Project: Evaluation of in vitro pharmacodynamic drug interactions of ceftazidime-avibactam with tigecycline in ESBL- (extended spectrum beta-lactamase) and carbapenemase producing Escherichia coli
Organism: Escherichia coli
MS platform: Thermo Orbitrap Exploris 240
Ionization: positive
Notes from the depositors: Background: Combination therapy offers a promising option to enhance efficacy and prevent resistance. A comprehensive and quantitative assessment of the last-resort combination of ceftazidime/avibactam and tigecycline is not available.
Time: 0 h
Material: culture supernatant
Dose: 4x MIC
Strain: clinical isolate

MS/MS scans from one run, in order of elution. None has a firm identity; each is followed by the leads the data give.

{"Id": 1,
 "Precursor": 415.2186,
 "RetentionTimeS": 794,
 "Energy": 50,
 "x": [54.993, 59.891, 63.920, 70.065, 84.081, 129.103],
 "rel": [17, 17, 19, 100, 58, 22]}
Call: Fragments with one fitting formula: 129.103 C6H13N2O+, 84.081 C5H10N+, 70.065 C4H8N+.

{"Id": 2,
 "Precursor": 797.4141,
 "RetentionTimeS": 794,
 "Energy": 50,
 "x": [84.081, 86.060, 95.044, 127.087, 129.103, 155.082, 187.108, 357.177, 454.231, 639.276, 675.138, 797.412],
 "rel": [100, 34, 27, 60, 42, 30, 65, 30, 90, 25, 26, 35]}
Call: Fragments with one fitting formula: 129.103 C6H13N2O+, 127.087 C6H11N2O+, 86.060 C4H8NO+, 84.081 C5H10N+.

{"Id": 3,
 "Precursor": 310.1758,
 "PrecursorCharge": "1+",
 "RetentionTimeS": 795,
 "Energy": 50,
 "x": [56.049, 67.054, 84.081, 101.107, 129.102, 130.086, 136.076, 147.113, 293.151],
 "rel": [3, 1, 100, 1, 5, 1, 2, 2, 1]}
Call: Tentatively H-Lys-Tyr-OH, NCCCCC(N)C(=O)NC(Cc1ccc(O)cc1)C(=O)O or a related isomer (C15H23N3O4, [M+H]+). Likely class: Carboxylic acids and derivatives. Estimated probability 0.53.
Chance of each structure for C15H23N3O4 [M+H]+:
H-Lys-Tyr-OH, NCCCCC(N)C(=O)NC(Cc1ccc(O)cc1)C(=O)O 0.47
tyrosyllysine, NCCCCC(NC(=O)C(N)Cc1ccc(O)cc1)C(=O)O 0.07
something else 0.46
Annotated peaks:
84.081 C5H10N+
129.102 C6H13N2O+
